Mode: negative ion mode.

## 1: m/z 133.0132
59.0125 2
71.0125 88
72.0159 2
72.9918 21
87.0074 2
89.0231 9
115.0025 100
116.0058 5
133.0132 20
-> Precursor loses H2O to 115.0025, C2H4O2 to 72.9918. No formula scored well. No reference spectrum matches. Collision energy 27.5.

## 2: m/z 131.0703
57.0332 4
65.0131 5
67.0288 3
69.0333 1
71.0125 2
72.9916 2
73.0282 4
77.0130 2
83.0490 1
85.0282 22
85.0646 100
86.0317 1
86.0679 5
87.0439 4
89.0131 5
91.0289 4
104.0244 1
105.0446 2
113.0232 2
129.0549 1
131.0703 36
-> Precursor loses CH2O2 to 85.0646, C2H6O to 85.0282. No formula scored well. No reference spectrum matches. Collision energy 27.5.

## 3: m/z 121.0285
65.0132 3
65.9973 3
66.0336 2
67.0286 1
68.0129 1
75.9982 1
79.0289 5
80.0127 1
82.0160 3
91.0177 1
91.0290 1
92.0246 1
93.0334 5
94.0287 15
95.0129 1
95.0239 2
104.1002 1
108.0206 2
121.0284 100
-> Precursor loses CO to 93.0334. Small ions: 108.0206 C4H2N3O-. No formula scored well. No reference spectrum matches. Collision energy 27.5.

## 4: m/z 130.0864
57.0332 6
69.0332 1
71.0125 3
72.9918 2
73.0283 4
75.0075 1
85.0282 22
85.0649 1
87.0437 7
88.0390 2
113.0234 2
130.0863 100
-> Precursor loses C2H7N to 85.0282, C3H9N to 71.0125. No formula scored well. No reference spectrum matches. Collision energy 27.5.

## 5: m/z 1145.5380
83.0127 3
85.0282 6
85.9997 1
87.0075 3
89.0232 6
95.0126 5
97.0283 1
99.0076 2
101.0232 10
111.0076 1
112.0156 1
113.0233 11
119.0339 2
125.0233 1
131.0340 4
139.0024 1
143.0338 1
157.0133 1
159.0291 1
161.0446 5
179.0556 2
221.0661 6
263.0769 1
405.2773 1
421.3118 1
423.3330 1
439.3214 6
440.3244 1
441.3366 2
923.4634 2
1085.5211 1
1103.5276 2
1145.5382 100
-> Precursor loses C2H2O to 1103.5276, C2H4O2 to 1085.5211. No formula scored well. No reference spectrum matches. Collision energy 27.5.

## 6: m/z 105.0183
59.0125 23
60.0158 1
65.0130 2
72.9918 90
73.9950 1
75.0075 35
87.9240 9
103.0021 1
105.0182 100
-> Precursor loses CH2O to 75.0075, CH4O to 72.9918, CH2O2 to 59.0125. No formula scored well. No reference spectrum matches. Collision energy 27.5.

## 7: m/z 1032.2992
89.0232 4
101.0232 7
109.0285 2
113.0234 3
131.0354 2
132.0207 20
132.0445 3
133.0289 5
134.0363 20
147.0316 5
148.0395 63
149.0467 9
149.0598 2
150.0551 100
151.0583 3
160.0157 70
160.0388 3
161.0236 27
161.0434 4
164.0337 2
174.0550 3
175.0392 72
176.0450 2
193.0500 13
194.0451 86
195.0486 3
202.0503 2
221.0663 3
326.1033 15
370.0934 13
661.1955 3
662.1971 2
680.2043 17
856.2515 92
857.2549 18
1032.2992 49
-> Best ion formula, uncertain: C47H54NO25-. Collision energy 27.5.

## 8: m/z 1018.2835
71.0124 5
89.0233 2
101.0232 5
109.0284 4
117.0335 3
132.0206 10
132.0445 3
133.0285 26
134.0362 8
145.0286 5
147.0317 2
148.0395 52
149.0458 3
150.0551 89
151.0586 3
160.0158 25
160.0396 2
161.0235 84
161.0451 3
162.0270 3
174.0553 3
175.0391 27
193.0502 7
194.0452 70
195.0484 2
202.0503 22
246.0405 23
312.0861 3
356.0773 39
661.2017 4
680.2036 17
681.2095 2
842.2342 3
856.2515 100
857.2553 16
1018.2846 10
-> C46H52NO25-; most likely C46H53NO25 as [M-H]-. No structure assigned. Collision energy 27.5.

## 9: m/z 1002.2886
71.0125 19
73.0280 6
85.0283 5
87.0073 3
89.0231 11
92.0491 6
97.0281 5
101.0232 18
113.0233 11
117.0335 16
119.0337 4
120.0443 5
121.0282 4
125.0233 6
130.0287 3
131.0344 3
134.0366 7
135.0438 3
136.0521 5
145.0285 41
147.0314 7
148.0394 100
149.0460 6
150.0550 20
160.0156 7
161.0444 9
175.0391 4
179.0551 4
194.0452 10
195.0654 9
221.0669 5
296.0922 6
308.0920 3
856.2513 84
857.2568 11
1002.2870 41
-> Ion formula C46H52NO24-; adduct and structure open. Collision energy 27.5.

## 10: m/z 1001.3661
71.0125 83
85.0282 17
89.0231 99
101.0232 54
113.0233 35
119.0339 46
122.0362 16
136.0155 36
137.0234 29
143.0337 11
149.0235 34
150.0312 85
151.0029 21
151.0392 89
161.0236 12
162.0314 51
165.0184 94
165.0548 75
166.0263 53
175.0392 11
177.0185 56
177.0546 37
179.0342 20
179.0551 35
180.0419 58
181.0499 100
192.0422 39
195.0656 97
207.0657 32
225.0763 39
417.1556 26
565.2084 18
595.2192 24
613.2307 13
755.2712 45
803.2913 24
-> Small ions: 166.0263 C6H4N3O3-, 150.0312 C6H4N3O2-, 122.0362 C5H4N3O-. No formula scored well. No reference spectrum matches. Collision energy 27.5.

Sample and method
Organism listed for the study: Portulaca oleracea
Instrument: Q Exactive
Title: Reference metabolome of Portulaca oleracea, several tissues, redundant spectra removed
